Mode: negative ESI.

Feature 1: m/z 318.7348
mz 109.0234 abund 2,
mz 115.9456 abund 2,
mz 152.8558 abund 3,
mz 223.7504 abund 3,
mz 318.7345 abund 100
Likely inorganic or metal-containing ion. Retention time: 9.1 min. CE 25.

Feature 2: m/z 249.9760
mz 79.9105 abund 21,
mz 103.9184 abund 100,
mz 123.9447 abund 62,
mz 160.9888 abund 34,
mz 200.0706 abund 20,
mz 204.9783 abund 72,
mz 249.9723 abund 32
Likely inorganic or metal-containing ion. Retention time: 9.1 min. CE 25.

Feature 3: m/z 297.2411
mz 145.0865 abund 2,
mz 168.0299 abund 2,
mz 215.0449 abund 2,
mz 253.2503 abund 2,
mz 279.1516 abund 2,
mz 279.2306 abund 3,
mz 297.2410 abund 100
Best ion formula, uncertain: C18H33O3-. Retention time: 9.1 min. CE 25.

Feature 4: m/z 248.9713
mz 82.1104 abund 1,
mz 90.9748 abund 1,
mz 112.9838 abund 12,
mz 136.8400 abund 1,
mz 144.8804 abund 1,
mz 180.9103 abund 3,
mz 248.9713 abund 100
Likely inorganic or metal-containing ion. Retention time: 9.1 min. CE 25.

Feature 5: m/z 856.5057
mz 140.0096 abund 5,
mz 229.1946 abund 6 <C17H25->,
mz 281.2468 abund 70 <C18H33O2->,
mz 283.2391 abund 37,
mz 327.2307 abund 100 <C22H31O2->,
mz 419.2540 abund 4,
mz 478.2909 abund 18,
mz 546.2797 abund 4,
mz 788.5186 abund 69 <C45H75NO8P- loss of CHNaO2>,
mz 856.5056 abund 10 <C46H76NNaO10P- precursor>
A weak lead: PE 40:7, C45H76NO8P, [M-H+HCOONa]-. This ion alone may not settle the call. Retention time: 9.1 min. CE 25.

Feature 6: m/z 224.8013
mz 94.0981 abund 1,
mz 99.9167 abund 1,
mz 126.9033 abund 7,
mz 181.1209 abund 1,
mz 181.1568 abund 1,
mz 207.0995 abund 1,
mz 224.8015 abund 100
Likely inorganic or metal-containing ion. This scan alone may not settle the call. Retention time: 9.1 min. CE 25.

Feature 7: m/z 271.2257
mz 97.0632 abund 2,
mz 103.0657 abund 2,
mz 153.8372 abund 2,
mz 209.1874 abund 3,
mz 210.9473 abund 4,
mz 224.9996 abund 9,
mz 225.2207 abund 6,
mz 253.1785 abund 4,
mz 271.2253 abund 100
Ion formula C16H31O3-; adduct and structure open. This scan alone may not settle the call. Retention time: 9.1 min. CE 25.

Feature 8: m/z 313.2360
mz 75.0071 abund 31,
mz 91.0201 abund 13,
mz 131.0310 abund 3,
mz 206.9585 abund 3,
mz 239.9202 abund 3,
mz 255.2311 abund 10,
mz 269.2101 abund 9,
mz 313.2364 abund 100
Best ion formula, uncertain: C18H33O4-. This scan alone may not settle the call. Retention time: 9.1 min. CE 25.

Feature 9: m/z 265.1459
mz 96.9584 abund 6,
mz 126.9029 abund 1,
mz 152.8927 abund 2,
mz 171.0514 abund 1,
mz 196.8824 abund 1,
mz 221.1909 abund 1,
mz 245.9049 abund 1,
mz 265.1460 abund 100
Likely inorganic or metal-containing ion. Retention time: 9.1 min. CE 25.

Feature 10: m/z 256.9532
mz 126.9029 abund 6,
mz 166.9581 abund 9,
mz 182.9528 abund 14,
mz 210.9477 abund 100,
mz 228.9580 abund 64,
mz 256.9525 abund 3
Likely inorganic or metal-containing ion. Retention time: 9.1 min. CE 25.

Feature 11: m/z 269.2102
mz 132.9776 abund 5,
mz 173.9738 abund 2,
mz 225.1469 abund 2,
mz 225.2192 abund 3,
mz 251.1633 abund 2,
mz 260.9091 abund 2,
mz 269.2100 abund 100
Ion formula C16H29O3-; adduct and structure open. This scan alone may not settle the call. Retention time: 9.2 min. CE 25.

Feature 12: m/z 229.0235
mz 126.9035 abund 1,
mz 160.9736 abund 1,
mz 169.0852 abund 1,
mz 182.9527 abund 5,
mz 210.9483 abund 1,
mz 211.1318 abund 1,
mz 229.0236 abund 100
Likely inorganic or metal-containing ion. Retention time: 9.2 min. CE 25.

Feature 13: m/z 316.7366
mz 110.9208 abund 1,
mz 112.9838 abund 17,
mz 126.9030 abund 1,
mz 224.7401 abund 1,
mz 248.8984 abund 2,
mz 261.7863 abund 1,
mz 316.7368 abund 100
Likely inorganic or metal-containing ion. Retention time: 9.2 min. CE 25.

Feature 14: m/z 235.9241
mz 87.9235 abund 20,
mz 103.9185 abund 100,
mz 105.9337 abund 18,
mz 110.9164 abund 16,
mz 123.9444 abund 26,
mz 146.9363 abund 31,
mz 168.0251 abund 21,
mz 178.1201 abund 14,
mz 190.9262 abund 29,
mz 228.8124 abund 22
Likely inorganic or metal-containing ion. Retention time: 9.2 min. CE 25.

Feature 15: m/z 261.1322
mz 115.0193 abund 4,
mz 125.0953 abund 41 <C8H13O- loss of C4H8O5>,
mz 126.9030 abund 5,
mz 169.0868 abund 4,
mz 187.0956 abund 100 <C9H15O4- loss of C3H6O2>,
mz 214.9247 abund 6,
mz 261.1327 abund 47 <C12H21O6- precursor>
Best ion formula, uncertain: C12H21O6-. This scan alone may not settle the call. Retention time: 9.2 min. CE 25.

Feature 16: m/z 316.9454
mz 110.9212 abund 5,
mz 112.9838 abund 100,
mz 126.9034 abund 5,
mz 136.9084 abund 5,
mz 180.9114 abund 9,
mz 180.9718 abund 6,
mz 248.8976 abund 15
Likely inorganic or metal-containing ion. The spectrum may be mixed. Retention time: 9.2 min. CE 25.

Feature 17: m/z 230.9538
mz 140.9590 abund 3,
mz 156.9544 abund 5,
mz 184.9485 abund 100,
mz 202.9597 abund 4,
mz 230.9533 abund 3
Likely inorganic or metal-containing ion. Retention time: 9.2 min. CE 25.

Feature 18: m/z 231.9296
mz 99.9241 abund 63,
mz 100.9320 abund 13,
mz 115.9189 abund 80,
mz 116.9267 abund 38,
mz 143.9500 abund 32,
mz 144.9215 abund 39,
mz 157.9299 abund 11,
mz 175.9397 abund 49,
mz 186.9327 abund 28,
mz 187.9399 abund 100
Likely inorganic or metal-containing ion. Retention time: 9.2 min. CE 25.

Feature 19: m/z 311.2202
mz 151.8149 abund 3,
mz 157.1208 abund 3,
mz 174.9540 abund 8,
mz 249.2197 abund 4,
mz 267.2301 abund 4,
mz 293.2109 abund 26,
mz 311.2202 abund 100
Best ion formula, uncertain: C18H31O4-. Retention time: 9.2 min. CE 25.

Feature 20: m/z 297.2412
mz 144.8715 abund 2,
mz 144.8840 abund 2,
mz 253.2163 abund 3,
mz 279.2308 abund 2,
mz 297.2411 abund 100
Ion formula C18H33O3-; adduct and structure open. Retention time: 9.2 min. CE 25.

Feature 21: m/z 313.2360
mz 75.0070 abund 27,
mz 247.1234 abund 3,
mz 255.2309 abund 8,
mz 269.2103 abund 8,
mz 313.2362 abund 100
Best ion formula, uncertain: C18H33O4-. Retention time: 9.3 min. CE 25.

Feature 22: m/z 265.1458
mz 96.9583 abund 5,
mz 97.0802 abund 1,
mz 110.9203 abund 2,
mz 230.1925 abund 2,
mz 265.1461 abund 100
Ion formula C12H25O4S-; adduct and structure open. This scan alone may not settle the call. Retention time: 9.3 min. CE 25.

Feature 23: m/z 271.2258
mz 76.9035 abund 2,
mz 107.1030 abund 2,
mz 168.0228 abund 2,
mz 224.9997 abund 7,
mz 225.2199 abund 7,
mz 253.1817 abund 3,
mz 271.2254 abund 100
Best ion formula, uncertain: C16H31O3-. Retention time: 9.3 min. CE 25.

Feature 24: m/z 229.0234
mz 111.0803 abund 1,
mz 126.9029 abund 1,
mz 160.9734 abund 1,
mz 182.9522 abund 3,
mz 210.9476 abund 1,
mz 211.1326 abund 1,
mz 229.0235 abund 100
Likely inorganic or metal-containing ion. Retention time: 9.3 min. CE 25.

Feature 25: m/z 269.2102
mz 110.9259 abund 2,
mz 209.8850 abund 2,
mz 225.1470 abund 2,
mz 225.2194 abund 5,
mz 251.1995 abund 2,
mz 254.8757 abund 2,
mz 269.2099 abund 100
Best ion formula, uncertain: C16H29O3-. Retention time: 9.3 min. CE 25.

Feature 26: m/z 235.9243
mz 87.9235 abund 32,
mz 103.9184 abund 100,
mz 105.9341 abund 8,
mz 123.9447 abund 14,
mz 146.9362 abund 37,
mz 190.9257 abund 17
Likely inorganic or metal-containing ion. Retention time: 9.3 min. CE 25.

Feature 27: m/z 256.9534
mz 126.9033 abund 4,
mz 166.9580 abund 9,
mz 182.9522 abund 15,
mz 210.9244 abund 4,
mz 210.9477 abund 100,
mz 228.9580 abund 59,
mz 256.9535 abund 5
Likely inorganic or metal-containing ion. Retention time: 9.3 min. CE 25.

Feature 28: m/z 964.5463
mz 112.9838 abund 100,
mz 180.9707 abund 8 <CH4F2O6P->,
mz 206.9706 abund 4
Best ion formula, uncertain: C49H82F3NO12P-. This ion alone may not settle the call. Retention time: 9.3 min. CE 25.

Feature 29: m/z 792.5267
mz 255.2308 abund 31 <C16H31O2->,
mz 279.2308 abund 100 <C18H31O2->,
mz 281.2467 abund 4 <C18H33O2->,
mz 303.2314 abund 7 <C20H31O2->,
mz 480.3084 abund 6,
mz 742.5348 abund 48
A weak lead: PC 34:2, C42H80NO8P, [M+Cl]-. Retention time: 9.3 min. CE 25.

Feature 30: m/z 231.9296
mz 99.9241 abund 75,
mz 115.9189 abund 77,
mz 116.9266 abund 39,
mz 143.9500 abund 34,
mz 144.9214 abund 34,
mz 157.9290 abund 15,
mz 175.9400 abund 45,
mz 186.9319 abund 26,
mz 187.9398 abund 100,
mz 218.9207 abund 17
Likely inorganic or metal-containing ion. Retention time: 9.3 min. CE 25.

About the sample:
Organism or sample type: Mus musculus
Mass spectrometer: Thermo Q Exactive Plus Orbitrap
Preparation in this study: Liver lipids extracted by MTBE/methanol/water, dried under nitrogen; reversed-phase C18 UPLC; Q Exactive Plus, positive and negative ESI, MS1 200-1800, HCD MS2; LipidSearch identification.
Genotype: LBP overexpression knock-in (LBP KI/KI)
Treatment: normal diet
Material: liver
Time: 16 weeks
Method: negative mode, reversed phase C18
Dataset: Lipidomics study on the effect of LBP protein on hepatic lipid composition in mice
